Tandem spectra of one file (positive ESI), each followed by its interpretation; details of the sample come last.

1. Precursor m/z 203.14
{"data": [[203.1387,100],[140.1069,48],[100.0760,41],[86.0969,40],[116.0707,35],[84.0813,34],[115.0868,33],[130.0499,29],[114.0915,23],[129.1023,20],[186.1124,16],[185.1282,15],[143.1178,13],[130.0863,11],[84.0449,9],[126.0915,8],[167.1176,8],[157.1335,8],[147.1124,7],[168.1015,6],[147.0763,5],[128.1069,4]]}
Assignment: Fragments with one fitting formula: 157.1335 C8H17N2O+, 147.1124 C6H15N2O2+, 147.0763 C5H11N2O3+, 143.1178 C7H15N2O+, 140.1069 C8H14NO+, 130.0863 C6H12NO2+, 130.0499 C5H8NO3+, 129.1023 C6H13N2O+, 128.1069 C7H14NO+, 126.0915 C7H12NO+, 116.0707 C5H10NO2+, 115.0868 C5H11N2O+, 114.0915 C6H12NO+, 100.0760 C5H10NO+, 86.0969 C5H12N+, 84.0813 C5H10N+, 84.0449 C4H6NO+. No confident formula. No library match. Retention time: 0.7 min.

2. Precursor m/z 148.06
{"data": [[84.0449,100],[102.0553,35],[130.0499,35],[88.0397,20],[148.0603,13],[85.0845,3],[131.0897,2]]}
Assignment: Fragments with one fitting formula: 130.0499 C5H8NO3+, 102.0553 C4H8NO2+, 88.0397 C3H6NO2+, 84.0449 C4H6NO+. No confident formula. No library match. Retention time: 0.7 min.

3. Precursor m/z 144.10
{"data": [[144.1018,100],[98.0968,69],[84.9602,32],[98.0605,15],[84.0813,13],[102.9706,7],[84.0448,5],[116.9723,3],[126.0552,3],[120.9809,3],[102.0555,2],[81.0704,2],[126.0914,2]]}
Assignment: Fragments with one fitting formula: 98.0605 C5H8NO+, 84.0448 C4H6NO+. No confident formula. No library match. Retention time: 0.7 min.

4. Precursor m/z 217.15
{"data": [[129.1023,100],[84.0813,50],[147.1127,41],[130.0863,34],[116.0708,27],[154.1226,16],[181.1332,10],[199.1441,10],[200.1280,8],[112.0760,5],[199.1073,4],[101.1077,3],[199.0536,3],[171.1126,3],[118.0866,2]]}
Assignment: Fragments with one fitting formula: 84.0813 C5H10N+. No confident formula. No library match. Retention time: 0.7 min.

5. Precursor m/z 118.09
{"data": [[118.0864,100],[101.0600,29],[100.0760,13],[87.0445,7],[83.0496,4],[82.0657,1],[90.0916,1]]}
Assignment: No confident formula. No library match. Retention time: 0.8 min.

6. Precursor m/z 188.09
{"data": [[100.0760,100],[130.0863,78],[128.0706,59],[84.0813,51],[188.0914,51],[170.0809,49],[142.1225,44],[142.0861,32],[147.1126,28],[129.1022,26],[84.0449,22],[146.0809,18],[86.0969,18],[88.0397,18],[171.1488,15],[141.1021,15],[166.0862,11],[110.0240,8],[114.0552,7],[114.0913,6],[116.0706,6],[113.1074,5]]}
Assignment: Fragments with one fitting formula: 170.0809 C8H12NO3+, 146.0809 C6H12NO3+, 142.0861 C7H12NO2+, 130.0863 C6H12NO2+, 128.0706 C6H10NO2+, 116.0706 C5H10NO2+, 114.0913 C6H12NO+, 114.0552 C5H8NO2+, 86.0969 C5H12N+. No confident formula. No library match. Retention time: 0.8 min.

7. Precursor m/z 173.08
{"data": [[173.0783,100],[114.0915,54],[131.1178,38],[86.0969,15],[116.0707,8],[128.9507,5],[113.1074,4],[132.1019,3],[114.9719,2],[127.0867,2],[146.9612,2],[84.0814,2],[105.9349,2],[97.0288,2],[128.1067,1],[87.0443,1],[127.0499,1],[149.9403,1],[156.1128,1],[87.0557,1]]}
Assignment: Likely inorganic or metal-containing ion. This scan alone may not settle the call. (p = 0.78). Retention time: 0.8 min.

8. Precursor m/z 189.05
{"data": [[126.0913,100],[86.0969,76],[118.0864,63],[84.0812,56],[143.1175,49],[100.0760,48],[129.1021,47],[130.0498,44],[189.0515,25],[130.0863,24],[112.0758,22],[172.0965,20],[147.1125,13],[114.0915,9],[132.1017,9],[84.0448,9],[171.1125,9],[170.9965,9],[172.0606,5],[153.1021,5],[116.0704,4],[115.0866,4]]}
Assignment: Fragments with one fitting formula: 130.0498 C5H8NO3+, 84.0448 C4H6NO+. No confident formula. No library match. Retention time: 0.8 min.

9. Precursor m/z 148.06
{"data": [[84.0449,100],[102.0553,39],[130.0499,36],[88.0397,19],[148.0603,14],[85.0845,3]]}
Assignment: Fragments with one fitting formula: 130.0499 C5H8NO3+, 102.0553 C4H8NO2+, 88.0397 C3H6NO2+, 84.0449 C4H6NO+. No confident formula. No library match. Retention time: 0.8 min.

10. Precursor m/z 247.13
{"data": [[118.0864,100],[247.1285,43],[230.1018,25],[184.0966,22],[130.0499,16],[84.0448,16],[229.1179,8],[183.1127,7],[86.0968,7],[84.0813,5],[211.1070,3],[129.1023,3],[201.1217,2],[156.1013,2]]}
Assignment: Fragments with one fitting formula: 130.0499 C5H8NO3+, 118.0864 C5H12NO2+, 86.0968 C5H12N+, 84.0448 C4H6NO+. No confident formula. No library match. Retention time: 0.8 min.

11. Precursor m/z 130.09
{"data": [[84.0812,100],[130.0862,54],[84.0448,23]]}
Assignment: No confident formula. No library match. Retention time: 0.9 min.

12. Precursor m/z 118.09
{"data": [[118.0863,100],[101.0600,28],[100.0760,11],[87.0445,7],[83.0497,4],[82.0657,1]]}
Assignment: No confident formula. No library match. Retention time: 0.9 min.

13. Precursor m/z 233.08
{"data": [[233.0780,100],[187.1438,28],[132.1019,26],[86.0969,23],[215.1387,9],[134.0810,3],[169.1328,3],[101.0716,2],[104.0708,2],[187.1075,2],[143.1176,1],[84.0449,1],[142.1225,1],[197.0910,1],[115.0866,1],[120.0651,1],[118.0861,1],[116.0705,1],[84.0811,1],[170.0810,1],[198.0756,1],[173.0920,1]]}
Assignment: Fragments with one fitting formula: 104.0708 C4H10NO2+, 86.0969 C5H12N+, 84.0449 C4H6NO+. No confident formula. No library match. Retention time: 0.9 min.

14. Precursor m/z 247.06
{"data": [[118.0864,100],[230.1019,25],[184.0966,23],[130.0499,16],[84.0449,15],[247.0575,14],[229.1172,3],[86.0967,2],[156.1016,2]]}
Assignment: Fragments with one fitting formula: 130.0499 C5H8NO3+, 118.0864 C5H12NO2+, 84.0449 C4H6NO+. No confident formula. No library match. Retention time: 0.9 min.

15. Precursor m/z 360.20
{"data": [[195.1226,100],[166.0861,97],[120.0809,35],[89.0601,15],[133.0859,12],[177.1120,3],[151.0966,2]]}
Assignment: Fragments with one fitting formula: 133.0859 C6H13O3+, 120.0809 C8H10N+, 89.0601 C4H9O2+. No confident formula. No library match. Retention time: 0.9 min.

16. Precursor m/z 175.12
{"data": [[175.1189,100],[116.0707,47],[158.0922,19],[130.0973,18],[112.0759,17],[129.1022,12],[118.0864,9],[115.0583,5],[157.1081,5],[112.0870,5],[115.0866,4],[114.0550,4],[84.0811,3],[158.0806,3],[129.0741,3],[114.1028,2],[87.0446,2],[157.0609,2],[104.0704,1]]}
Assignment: Fragments with one fitting formula: 158.0922 C6H12N3O2+, 157.1081 C6H13N4O+, 130.0973 C5H12N3O+, 129.1022 C6H13N2O+, 118.0864 C5H12NO2+, 116.0707 C5H10NO2+, 115.0866 C5H11N2O+, 114.0550 C5H8NO2+, 112.0870 C5H10N3+, 84.0811 C5H10N+. No confident formula. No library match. Retention time: 0.9 min.

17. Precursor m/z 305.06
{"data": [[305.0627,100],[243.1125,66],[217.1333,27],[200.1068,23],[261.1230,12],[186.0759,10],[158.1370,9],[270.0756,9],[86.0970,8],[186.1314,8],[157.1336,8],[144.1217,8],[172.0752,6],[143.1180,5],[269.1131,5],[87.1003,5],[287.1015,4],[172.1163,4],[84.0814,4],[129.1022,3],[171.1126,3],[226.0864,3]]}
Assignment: Fragments with one fitting formula: 86.0970 C5H12N+, 84.0814 C5H10N+. No confident formula. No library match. Retention time: 0.9 min.

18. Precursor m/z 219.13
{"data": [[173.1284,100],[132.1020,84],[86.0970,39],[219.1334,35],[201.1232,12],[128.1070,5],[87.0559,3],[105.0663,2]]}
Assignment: No confident formula. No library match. Retention time: 0.9 min.

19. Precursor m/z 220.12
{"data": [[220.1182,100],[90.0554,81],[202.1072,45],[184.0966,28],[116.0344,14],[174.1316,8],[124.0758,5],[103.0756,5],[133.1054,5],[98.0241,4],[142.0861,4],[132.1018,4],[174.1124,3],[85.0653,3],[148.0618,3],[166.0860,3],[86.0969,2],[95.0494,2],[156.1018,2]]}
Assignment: Fragments with one fitting formula: 142.0861 C7H12NO2+, 116.0344 C4H6NO3+, 103.0756 C5H11O2+, 90.0554 C3H8NO2+. No confident formula. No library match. Retention time: 1.0 min.

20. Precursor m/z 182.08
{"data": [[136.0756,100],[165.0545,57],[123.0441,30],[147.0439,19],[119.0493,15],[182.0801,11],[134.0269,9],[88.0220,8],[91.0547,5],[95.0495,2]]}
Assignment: Fragments with one fitting formula: 136.0756 C8H10NO+, 123.0441 C7H7O2+. No confident formula. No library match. Retention time: 1.0 min.

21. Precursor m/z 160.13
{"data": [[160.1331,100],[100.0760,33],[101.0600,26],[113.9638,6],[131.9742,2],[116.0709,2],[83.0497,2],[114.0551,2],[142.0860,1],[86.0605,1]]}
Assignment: No confident formula. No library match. Retention time: 1.0 min.

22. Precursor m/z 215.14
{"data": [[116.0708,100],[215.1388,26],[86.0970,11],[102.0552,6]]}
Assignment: Fragments with one fitting formula: 116.0708 C5H10NO2+, 102.0552 C4H8NO2+, 86.0970 C5H12N+. No confident formula. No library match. Retention time: 1.0 min.

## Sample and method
Organism or sample type: Homo sapiens
MS platform: Q Exactive
Study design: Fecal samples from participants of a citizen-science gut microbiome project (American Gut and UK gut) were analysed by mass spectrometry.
Material: feces
Method: Q Exactive
Study: AMG SeedGrant
